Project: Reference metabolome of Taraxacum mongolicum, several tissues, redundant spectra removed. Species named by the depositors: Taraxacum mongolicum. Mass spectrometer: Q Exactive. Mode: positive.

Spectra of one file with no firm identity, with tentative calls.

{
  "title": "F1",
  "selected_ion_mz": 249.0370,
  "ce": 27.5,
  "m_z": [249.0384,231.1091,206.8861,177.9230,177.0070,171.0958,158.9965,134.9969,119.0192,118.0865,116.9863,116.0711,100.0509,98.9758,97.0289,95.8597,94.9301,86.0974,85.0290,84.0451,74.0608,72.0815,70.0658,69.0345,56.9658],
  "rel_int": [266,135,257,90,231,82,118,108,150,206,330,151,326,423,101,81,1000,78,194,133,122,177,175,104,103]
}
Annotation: By mass alone: 116.0711 C5H10NO2+, 100.0509 C3H6N3O+, 97.0289 C5H5O2+, 85.0290 C4H5O2+. No confident formula. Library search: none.

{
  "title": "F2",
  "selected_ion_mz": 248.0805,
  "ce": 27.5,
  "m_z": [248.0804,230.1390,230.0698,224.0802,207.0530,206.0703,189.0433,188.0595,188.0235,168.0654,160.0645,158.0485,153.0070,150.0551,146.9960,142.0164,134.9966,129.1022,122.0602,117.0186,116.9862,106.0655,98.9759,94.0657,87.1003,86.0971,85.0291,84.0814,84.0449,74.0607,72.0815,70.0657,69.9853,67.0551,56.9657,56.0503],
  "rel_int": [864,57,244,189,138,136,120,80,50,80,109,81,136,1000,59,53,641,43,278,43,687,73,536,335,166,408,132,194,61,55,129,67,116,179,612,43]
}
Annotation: Probably not a sample metabolite as such: calcium adduct ion, CaC8H18NO5+.

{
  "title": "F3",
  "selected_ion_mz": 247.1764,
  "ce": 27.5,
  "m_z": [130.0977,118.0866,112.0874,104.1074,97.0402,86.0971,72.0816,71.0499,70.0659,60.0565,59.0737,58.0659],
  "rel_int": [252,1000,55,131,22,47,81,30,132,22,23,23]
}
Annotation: By mass alone: 130.0977 C5H12N3O+, 118.0866 C5H12NO2+, 112.0874 C5H10N3+, 104.1074 C5H14NO+. Candidate ion formulas, none certain: C10H23N4O3+, score 0.49. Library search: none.

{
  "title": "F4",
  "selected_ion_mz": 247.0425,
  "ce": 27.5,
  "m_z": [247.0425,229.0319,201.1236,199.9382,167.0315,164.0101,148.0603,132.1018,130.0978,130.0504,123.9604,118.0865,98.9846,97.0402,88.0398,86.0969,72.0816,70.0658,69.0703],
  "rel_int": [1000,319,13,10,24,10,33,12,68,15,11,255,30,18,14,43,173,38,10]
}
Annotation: Mass differences fit H2O to 229.0319. By mass alone: 97.0402 C4H5N2O+. No confident formula. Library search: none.

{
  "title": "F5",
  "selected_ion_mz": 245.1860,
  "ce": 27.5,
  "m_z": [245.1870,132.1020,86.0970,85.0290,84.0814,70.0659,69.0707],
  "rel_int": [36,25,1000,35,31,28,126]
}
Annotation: Tentatively H-Leu-Ile-OH, CCC(C)C(NC(=O)C(N)CC(C)C)C(=O)O or a related isomer (C12H24N2O3, [M+H]+).
Peak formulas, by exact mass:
m/z 69.0707 C5H9+
m/z 86.0970 C5H12N+
m/z 245.1870 C12H25N2O3+ (precursor)

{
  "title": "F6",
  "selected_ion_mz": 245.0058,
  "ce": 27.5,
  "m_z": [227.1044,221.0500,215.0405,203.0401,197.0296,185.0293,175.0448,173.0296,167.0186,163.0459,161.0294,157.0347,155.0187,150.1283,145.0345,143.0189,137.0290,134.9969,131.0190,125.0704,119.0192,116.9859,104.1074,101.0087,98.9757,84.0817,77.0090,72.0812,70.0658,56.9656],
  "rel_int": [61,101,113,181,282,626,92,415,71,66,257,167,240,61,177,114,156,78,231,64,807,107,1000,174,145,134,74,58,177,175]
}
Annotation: No confident formula. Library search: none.

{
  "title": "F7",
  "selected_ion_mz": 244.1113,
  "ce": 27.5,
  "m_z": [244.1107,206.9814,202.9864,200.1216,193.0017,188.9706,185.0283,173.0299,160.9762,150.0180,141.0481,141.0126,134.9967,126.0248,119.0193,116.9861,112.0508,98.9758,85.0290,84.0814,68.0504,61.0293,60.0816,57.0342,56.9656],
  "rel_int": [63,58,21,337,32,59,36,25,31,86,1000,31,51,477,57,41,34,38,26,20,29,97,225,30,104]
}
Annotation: [M+H]+ of C10H17N3O2S, probably S-methyl-ergothioneine, CSc1ncc(CC(C(=O)[O-])[N+](C)(C)C)[nH]1. Class: Carboxylic acids and derivatives.
Peak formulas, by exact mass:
m/z 60.0816 C3H10N+ protonated trimethylamine
m/z 61.0293 C2H5O2+
m/z 126.0248 C5H6N2S+•
m/z 141.0481 C6H9N2S+
m/z 200.1216 C9H18N3S+ (CO2 lost)
m/z 244.1107 C10H18N3O2S+ (precursor)
Possible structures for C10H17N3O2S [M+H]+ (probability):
S-methyl-ergothioneine, CSc1ncc(CC(C(=O)[O-])[N+](C)(C)C)[nH]1 (78%)
something else (22%)

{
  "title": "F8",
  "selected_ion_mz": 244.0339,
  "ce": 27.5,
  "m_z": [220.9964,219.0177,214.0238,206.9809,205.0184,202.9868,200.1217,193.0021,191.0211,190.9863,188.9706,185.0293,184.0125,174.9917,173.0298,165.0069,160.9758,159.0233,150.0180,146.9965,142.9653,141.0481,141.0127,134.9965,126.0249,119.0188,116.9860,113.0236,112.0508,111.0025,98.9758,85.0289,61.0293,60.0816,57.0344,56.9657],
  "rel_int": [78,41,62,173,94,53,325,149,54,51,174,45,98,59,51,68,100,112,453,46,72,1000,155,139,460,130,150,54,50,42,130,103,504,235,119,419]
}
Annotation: By mass alone: 113.0236 C5H5O3+, 85.0289 C4H5O2+. No confident formula. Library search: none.

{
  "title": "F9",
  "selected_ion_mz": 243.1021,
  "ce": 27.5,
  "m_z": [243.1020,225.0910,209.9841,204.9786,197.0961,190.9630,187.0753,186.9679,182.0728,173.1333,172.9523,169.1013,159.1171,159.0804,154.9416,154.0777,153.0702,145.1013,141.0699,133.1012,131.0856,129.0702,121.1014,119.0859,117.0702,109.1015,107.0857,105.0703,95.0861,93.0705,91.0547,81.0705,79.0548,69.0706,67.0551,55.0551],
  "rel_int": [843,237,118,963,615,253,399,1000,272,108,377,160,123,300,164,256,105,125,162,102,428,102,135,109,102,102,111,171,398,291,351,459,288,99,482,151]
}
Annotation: Ion formula probably C15H15O3+.
Peak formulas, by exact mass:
m/z 55.0551 C4H7+
m/z 67.0551 C5H7+
m/z 69.0706 C5H9+
m/z 79.0548 C6H7+
m/z 81.0705 C6H9+
m/z 91.0547 C7H7+
m/z 93.0705 C7H9+
m/z 95.0861 C7H11+
m/z 105.0703 C8H9+
m/z 107.0857 C8H11+
m/z 117.0702 C9H9+
m/z 119.0859 C9H11+
m/z 129.0702 C10H9+
m/z 131.0856 C10H11+
m/z 141.0699 C11H9+
m/z 145.1013 C11H13+ (C4H2O3 lost)
m/z 153.0702 C12H9+ (C3H6O3 lost)
m/z 154.0777 C12H10+•
m/z 159.0804 C11H11O+ (C4H4O2 lost)
m/z 159.1171 C12H15+ (C3O3 lost)
m/z 169.1013 C13H13+ (C2H2O3 lost)
m/z 182.0728 C13H10O+•
m/z 187.0753 C12H11O2+ (C3H4O lost)
m/z 197.0961 C14H13O+ (CH2O2 lost)
m/z 225.0910 C15H13O2+ (H2O lost)
m/z 243.1020 C15H15O3+ (precursor)

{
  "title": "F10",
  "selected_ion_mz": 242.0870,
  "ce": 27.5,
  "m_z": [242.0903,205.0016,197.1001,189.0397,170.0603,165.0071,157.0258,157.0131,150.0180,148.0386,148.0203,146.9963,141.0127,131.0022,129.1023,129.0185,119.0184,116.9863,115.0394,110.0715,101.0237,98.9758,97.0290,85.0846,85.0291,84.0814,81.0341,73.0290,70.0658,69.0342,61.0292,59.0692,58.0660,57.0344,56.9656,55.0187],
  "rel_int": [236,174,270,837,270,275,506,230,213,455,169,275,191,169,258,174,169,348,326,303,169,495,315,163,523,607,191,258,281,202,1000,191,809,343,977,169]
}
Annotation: The ion is C7H16NO8+.

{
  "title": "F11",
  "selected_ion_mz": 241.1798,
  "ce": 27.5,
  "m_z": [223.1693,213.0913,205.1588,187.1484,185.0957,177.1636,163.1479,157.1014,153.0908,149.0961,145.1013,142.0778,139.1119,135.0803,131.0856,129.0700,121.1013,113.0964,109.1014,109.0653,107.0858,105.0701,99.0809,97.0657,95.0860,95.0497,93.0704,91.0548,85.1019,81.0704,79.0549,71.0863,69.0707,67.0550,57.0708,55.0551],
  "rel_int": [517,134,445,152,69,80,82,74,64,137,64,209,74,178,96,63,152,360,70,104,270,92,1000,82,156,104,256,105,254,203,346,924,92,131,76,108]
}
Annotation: A weak lead: FA 14:2;O, C14H24O3, [M+H]+.
Peak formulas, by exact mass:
m/z 55.0551 C4H7+
m/z 57.0708 C4H9+
m/z 67.0550 C5H7+
m/z 69.0707 C5H9+
m/z 71.0863 C5H11+
m/z 79.0549 C6H7+
m/z 81.0704 C6H9+
m/z 85.1019 C6H13+
m/z 91.0548 C7H7+
m/z 93.0704 C7H9+
m/z 95.0497 C6H7O+
m/z 95.0860 C7H11+
m/z 97.0657 C6H9O+
m/z 99.0809 C6H11O+
m/z 105.0701 C8H9+
m/z 107.0858 C8H11+
m/z 109.0653 C7H9O+
m/z 109.1014 C8H13+
m/z 113.0964 C7H13O+
m/z 121.1013 C9H13+
m/z 129.0700 C10H9+
m/z 131.0856 C10H11+
m/z 139.1119 C9H15O+
m/z 145.1013 C11H13+ (C3H12O3 lost)
m/z 153.0908 C9H13O2+ (C5H12O lost)
m/z 157.1014 C12H13+ (C2H12O3 lost)
m/z 163.1479 C12H19+ (C2H6O3 lost)
m/z 177.1636 C13H21+ (CH2O2 + H2O lost)
m/z 187.1484 C14H19+ (3 H2O lost)
m/z 205.1588 C14H21O+ (2 H2O lost)
m/z 223.1693 C14H23O2+ (H2O lost)

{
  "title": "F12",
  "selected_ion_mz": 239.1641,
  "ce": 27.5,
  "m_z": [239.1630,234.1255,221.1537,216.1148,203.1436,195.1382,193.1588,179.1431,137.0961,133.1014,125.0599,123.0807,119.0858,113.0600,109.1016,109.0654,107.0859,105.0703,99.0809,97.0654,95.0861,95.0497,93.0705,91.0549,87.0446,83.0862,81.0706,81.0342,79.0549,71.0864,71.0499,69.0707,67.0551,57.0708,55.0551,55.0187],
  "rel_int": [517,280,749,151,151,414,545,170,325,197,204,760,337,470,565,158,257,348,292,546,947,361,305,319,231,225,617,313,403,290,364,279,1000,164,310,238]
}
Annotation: Mass differences fit H2O to 221.1537, 2 H2O to 203.1436, CH2O2 to 193.1588, C2H4O2 to 179.1431. By mass alone: 137.0961 C9H13O+, 133.1014 C10H13+, 125.0599 C7H9O2+, 123.0807 C8H11O+, 119.0858 C9H11+, 113.0600 C6H9O2+, 109.1016 C8H13+, 109.0654 C7H9O+, 107.0859 C8H11+, 105.0703 C8H9+, 99.0809 C6H11O+, 97.0654 C6H9O+, 95.0861 C7H11+, 95.0497 C6H7O+, 93.0705 C7H9+, 91.0549 C7H7+, 87.0446 C4H7O2+. Possible markers: 91.0549 (benzyl or tropylium). No confident formula. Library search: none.

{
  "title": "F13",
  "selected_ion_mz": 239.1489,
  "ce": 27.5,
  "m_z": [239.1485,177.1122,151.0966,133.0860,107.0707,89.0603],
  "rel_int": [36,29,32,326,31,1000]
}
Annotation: [M+H]+ of C10H22O6, probably pentaethylene glycol, OCCOCCOCCOCCOCCO. Class: Organooxygen compounds.
Peak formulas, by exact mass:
m/z 89.0603 C4H9O2+
m/z 133.0860 C6H13O3+
m/z 239.1485 C10H23O6+ (precursor)
Possible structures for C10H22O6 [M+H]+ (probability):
pentaethylene glycol, OCCOCCOCCOCCOCCO (90%)
something else (10%)

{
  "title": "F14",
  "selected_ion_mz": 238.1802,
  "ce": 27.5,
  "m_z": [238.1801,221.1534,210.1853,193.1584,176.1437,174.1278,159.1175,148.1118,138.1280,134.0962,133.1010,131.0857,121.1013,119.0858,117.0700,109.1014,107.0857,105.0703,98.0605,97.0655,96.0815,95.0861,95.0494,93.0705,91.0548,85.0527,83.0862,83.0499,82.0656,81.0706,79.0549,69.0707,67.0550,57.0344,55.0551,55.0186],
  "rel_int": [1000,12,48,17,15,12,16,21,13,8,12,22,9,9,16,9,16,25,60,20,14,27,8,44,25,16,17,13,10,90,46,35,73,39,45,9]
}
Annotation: Ion formula probably C14H24NO2+.
Peak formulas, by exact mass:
m/z 55.0186 C3H3O+
m/z 55.0551 C4H7+
m/z 57.0344 C3H5O+
m/z 67.0550 C5H7+
m/z 69.0707 C5H9+
m/z 79.0549 C6H7+
m/z 81.0706 C6H9+
m/z 82.0656 C5H8N+
m/z 83.0499 C5H7O+
m/z 83.0862 C6H11+
m/z 91.0548 C7H7+
m/z 93.0705 C7H9+
m/z 95.0494 C6H7O+
m/z 95.0861 C7H11+
m/z 96.0815 C6H10N+
m/z 97.0655 C6H9O+
m/z 98.0605 C5H8NO+
m/z 105.0703 C8H9+
m/z 107.0857 C8H11+
m/z 109.1014 C8H13+
m/z 117.0700 C9H9+
m/z 119.0858 C9H11+
m/z 121.1013 C9H13+
m/z 133.1010 C10H13+
m/z 134.0962 C9H12N+
m/z 138.1280 C9H16N+
m/z 148.1118 C10H14N+ (C4H10O2 lost)
m/z 159.1175 C12H15+ (C2H9NO2 lost)
m/z 174.1278 C12H16N+ (C2H8O2 lost)
m/z 176.1437 C12H18N+ (C2H6O2 lost)
m/z 193.1584 C13H21O+ (CH3NO lost)
m/z 210.1853 C13H24NO+ (CO lost)
m/z 221.1534 C14H21O2+ (NH3 lost)
m/z 238.1801 C14H24NO2+ (precursor)

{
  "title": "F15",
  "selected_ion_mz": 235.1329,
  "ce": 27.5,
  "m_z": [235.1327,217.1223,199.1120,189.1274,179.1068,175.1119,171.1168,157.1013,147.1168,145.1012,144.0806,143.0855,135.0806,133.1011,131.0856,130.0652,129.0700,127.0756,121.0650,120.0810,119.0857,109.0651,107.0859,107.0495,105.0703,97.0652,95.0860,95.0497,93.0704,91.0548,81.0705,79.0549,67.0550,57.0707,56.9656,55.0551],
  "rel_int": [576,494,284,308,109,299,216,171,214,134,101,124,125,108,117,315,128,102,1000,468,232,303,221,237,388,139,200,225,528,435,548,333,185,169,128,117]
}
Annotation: Mass differences fit H2O to 217.1223, 2 H2O to 199.1120, CH2O2 to 189.1274, C2H4O2 to 175.1119. By mass alone: 171.1168 C13H15+, 157.1013 C12H13+, 147.1168 C11H15+, 145.1012 C11H13+, 143.0855 C11H11+, 135.0806 C9H11O+, 133.1011 C10H13+, 131.0856 C10H11+, 129.0700 C10H9+, 127.0756 C7H11O2+, 121.0650 C8H9O+, 119.0857 C9H11+, 109.0651 C7H9O+, 107.0859 C8H11+, 107.0495 C7H7O+, 105.0703 C8H9+, 97.0652 C6H9O+, 95.0860 C7H11+, 95.0497 C6H7O+, 93.0704 C7H9+, 91.0548 C7H7+, 81.0705 C6H9+. Possible markers: 91.0548 (benzyl or tropylium). No confident formula. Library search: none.

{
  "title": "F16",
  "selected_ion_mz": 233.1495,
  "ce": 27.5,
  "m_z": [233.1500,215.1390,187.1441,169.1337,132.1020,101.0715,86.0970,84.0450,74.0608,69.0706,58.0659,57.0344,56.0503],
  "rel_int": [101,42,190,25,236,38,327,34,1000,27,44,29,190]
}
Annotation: C10H21N2O4+; most likely C10H20N2O4 as [M+H]+. No structure assigned. Class: Carboxylic acids and derivatives.
Peak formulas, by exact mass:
m/z 56.0503 C3H6N+
m/z 58.0659 C3H8N+
m/z 74.0608 C3H8NO+
m/z 86.0970 C5H12N+
m/z 132.1020 C6H14NO2+
m/z 187.1441 C9H19N2O2+ (CH2O2 lost)
m/z 215.1390 C10H19N2O3+ (H2O lost)
m/z 233.1500 C10H21N2O4+ (precursor)
Possible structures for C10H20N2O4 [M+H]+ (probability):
Threonylleucine, CC(C)CC(NC(=O)C(N)C(C)O)C(=O)O (30%)
Thr-Ile, CCC(C)C(NC(=O)C(N)C(C)O)C(=O)O (10%)
something else (60%)
